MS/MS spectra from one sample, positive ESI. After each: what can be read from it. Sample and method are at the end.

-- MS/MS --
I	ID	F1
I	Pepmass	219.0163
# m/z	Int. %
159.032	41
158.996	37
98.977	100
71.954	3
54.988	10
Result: Likely calcium adduct ion: CaC4H9N3O5+. Estimated probability 0.62. Observed at 0.1 min.

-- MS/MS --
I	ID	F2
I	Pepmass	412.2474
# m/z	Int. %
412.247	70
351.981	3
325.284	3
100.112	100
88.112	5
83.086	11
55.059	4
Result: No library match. Candidate ion formulas, none certain: C25H34NO4+ 0.48. Fragments with one fitting formula: 100.112 C6H14N+, 83.086 C6H11+. Observed at 0.2 min.

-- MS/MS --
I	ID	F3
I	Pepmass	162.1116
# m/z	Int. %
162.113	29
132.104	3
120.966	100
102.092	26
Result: Best ion formula, uncertain: C7H16NO3+. This scan alone may not settle the call. Some main peaks are unassigned, so the spectrum may be mixed. Observed at 0.4 min.

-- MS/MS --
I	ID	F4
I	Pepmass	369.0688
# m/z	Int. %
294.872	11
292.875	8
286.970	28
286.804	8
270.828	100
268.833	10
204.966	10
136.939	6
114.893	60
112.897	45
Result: Likely inorganic or metal-containing ion. Estimated probability 0.80. Observed at 0.4 min.

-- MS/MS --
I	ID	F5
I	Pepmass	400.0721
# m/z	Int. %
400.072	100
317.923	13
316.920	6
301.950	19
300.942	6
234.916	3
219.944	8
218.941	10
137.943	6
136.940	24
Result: Best ion formula, uncertain: C17H19KN3O4S+. Another ion of the same compound would help confirm this. Observed at 0.4 min.

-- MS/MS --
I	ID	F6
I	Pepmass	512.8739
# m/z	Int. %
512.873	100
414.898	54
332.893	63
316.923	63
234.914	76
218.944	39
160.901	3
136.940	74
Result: Likely inorganic or metal-containing ion. Estimated probability 0.80. Observed at 0.4 min.

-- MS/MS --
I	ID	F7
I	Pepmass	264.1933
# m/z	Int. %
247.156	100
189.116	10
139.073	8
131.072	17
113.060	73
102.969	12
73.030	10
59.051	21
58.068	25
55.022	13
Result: Best ion formula, uncertain: C16H26NO2+. Observed at 0.5 min.

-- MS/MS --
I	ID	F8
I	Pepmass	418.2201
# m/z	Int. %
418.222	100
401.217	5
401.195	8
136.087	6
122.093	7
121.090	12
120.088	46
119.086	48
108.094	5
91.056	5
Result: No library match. Formula: undetermined. Mass differences fit NH3 to 401.195. Fragments with one fitting formula: 136.087 C7H10N3+, 119.086 C9H11+. Observed at 0.6 min.

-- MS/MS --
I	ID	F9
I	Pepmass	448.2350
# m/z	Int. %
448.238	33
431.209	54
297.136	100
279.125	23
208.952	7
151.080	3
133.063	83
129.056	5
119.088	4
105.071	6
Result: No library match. Formula: undetermined. Mass differences fit NH3 to 431.209. Fragments with one fitting formula: 129.056 C6H9O3+, 105.071 C8H9+. Observed at 0.6 min.

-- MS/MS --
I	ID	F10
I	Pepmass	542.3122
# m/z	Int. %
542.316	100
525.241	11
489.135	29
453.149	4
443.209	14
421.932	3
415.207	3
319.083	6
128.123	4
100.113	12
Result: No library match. Formula: undetermined. Fragments with one fitting formula: 100.113 C6H14N+. Observed at 0.7 min.

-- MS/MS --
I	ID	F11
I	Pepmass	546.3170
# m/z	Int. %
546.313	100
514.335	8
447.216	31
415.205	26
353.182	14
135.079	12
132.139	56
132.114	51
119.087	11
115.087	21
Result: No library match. Formula: undetermined. Fragments with one fitting formula: 132.139 C7H18NO+, 132.114 C5H14N3O+, 119.087 C9H11+, 115.087 C5H11N2O+. Observed at 0.7 min.

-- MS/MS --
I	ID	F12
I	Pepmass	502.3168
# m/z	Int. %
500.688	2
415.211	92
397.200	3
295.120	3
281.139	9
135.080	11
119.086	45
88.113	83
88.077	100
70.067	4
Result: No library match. Candidate ion formulas, none certain: C29H44NO6+ 0.68. Under C29H44NO6+: fragment formulas: 415.211 C24H31O6+, 281.139 C15H21O5+, 135.080 C9H11O+, 119.086 C9H11+. Observed at 0.7 min.

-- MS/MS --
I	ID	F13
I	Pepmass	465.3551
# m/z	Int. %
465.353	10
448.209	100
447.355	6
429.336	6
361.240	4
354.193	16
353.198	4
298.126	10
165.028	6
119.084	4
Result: Best ion formula, uncertain: C28H49O5+. This scan alone may not settle the call. Some main peaks are unassigned, so the spectrum may be mixed. Observed at 0.8 min.

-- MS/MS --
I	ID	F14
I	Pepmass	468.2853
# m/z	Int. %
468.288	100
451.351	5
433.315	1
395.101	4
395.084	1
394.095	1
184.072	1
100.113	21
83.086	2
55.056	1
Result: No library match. Candidate ion formulas, none certain: C27H38N3O4+ 0.09. Fragments with one fitting formula: 100.113 C6H14N+, 83.086 C6H11+. Observed at 0.8 min.

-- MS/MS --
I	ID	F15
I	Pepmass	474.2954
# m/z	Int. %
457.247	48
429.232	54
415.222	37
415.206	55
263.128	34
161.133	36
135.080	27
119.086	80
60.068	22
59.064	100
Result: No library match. Formula: undetermined. Mass differences fit C3H9N to 415.222. Fragments with one fitting formula: 161.133 C12H17+, 119.086 C9H11+. Observed at 0.8 min.

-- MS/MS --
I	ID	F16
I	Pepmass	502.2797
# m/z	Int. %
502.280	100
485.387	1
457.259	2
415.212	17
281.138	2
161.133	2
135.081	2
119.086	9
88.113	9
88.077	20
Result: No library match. Candidate ion formulas, none certain: C28H40NO7+ 0.51. Under C28H40NO7+: fragments: 457.259 C27H37O6+, 415.212 C24H31O6+, 281.138 C15H21O5+, 161.133 C12H17+, 135.081 C9H11O+, 119.086 C9H11+. Mass differences fit CH3NO to 457.259. Observed at 0.9 min.

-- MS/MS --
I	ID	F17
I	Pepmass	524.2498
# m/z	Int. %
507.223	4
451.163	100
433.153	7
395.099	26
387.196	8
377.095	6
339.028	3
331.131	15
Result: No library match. Formula: undetermined. Observed at 0.9 min.

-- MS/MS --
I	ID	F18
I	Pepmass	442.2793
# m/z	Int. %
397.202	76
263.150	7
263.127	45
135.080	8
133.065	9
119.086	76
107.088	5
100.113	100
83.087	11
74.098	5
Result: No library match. Formula: undetermined. Fragments with one fitting formula: 119.086 C9H11+, 100.113 C6H14N+. Observed at 0.9 min.

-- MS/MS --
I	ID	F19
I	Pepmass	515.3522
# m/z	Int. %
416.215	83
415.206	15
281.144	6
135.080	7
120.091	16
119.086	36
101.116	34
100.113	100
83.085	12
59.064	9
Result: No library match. Formula: undetermined. Fragments with one fitting formula: 119.086 C9H11+, 100.113 C6H14N+, 83.085 C6H11+. Observed at 0.9 min.

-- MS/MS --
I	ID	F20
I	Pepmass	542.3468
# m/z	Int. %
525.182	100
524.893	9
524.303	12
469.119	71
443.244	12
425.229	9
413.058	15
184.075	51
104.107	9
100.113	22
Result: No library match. Formula: undetermined. Fragments with one fitting formula: 104.107 C5H14NO+, 100.113 C6H14N+. Observed at 0.9 min.

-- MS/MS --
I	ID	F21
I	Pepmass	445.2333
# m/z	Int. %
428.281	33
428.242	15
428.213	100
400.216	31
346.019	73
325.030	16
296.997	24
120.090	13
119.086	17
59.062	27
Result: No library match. Formula: undetermined. Fragments with one fitting formula: 119.086 C9H11+. Observed at 1.0 min.

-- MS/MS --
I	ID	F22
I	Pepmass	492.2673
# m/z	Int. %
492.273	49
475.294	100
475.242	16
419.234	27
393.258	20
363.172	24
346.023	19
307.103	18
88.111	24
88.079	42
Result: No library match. Formula: undetermined. Mass differences fit NH3 to 475.242. Fragments with one fitting formula: 88.111 C5H14N+. Observed at 1.0 min.

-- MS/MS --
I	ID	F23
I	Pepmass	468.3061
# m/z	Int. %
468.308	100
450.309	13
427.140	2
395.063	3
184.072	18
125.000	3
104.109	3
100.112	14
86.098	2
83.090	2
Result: The ion is C22H47NO7P+. This scan alone may not settle the call. Observed at 1.0 min.

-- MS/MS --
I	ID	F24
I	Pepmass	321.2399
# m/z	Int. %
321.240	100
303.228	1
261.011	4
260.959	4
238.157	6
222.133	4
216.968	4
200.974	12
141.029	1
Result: The ion is C18H34NaO3+. Another ion of the same compound would help confirm this. Observed at 1.0 min.

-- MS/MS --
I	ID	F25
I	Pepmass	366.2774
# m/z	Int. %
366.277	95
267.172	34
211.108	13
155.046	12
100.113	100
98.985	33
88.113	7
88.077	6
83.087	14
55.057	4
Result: Best ion formula, uncertain: C18H41NO4P+. Likely class: Organic phosphoric acids and derivatives. Estimated probability 0.69. Observed at 1.0 min.
Peaks: m/z 366.277 C18H41NO4P+ precursor; m/z 267.172 C12H28O4P+ (C6H13N lost); m/z 155.046 C4H12O4P+; m/z 100.113 C6H14N+; m/z 98.985 H4O4P+; m/z 88.113 C5H14N+

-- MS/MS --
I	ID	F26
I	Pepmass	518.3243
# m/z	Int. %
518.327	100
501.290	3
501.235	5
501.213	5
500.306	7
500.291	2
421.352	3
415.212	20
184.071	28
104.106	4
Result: Best ion formula, uncertain: C26H49NO7P+. This scan alone may not settle the call. Observed at 1.1 min.

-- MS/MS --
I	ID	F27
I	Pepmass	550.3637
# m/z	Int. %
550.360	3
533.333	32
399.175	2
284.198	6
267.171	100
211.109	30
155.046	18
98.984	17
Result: The ion is C24H58NO8P2+. Another ion of the same compound would help confirm this. Observed at 1.1 min.

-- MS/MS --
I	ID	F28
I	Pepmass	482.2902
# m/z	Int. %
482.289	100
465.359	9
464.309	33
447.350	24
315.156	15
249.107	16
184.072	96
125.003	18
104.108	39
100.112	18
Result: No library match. Formula: undetermined. Fragments with one fitting formula: 104.108 C5H14NO+, 100.112 C6H14N+. Often a marker: 104.108 (choline); isomers are possible. Observed at 1.3 min.

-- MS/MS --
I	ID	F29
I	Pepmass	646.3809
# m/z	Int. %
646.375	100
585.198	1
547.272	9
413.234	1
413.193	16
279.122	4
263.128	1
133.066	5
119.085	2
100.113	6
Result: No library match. Formula: undetermined. Fragments with one fitting formula: 119.085 C9H11+, 100.113 C6H14N+. Observed at 1.3 min.

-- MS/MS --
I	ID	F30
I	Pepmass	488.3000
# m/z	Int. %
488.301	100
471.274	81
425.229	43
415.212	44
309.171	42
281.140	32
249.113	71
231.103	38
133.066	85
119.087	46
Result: Best ion formula, uncertain: C28H42NO6+. Estimated probability 0.89. Observed at 1.3 min.
Peaks: m/z 488.301 C28H42NO6+ precursor; m/z 471.274 C28H39O6+ (NH3 lost); m/z 415.212 C24H31O6+ (C4H11N lost); m/z 309.171 C17H25O5+ (C11H17NO lost); m/z 281.140 C15H21O5+; m/z 249.113 C14H17O4+; m/z 231.103 C14H15O3+; m/z 133.066 C9H9O+

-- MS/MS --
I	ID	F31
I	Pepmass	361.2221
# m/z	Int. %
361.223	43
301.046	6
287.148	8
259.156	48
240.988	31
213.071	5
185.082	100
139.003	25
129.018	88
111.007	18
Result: Likely Tributyl citrate, CCCCOC(=O)CC(O)(CC(=O)OCCCC)C(=O)OCCCC (C18H32O7, [M+H]+). Likely class: Carboxylic acids and derivatives. Estimated probability 0.88. Observed at 1.4 min.
Candidates for C18H32O7 [M+H]+, with the chance of each: Tributyl citrate, CCCCOC(=O)CC(O)(CC(=O)OCCCC)C(=O)OCCCC: 0.88; none of these: 0.12
Peaks: m/z 361.223 C18H33O7+ precursor; m/z 287.148 C14H23O6+ (C4H10O lost); m/z 185.082 C9H13O4+ (C9H20O3 lost); m/z 129.018 C5H5O4+; m/z 111.007 C5H3O3+

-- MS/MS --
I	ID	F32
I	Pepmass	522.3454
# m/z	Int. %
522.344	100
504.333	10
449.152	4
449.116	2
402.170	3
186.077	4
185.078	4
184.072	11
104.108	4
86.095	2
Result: Best ion formula, uncertain: C26H51NO7P+. The selected precursor is its M+2 isotope peak. Observed at 1.4 min.

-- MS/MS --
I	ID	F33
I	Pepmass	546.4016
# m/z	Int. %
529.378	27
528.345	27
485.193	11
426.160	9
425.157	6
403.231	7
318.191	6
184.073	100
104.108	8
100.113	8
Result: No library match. Formula: undetermined. Mass differences fit NH3 to 529.378. Fragments with one fitting formula: 104.108 C5H14NO+, 100.113 C6H14N+. Observed at 1.4 min.

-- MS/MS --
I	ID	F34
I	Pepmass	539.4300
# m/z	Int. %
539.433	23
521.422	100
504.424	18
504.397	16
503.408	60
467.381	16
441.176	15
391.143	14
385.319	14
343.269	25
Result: Best ion formula, uncertain: C32H59O6+. Estimated probability 0.56. Observed at 1.4 min.
Peaks: m/z 539.433 C32H59O6+ precursor; m/z 521.422 C32H57O5+ (H2O lost); m/z 503.408 C32H55O4+ (2 H2O lost)

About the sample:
Organism or sample type: Homo sapiens
Run details: method: reversed-phase LC-MS, positive mode, QTOF; material: plasma; clinical group: scleroderma, high risk, normal pulmonary pressures; treatment: rest
Study: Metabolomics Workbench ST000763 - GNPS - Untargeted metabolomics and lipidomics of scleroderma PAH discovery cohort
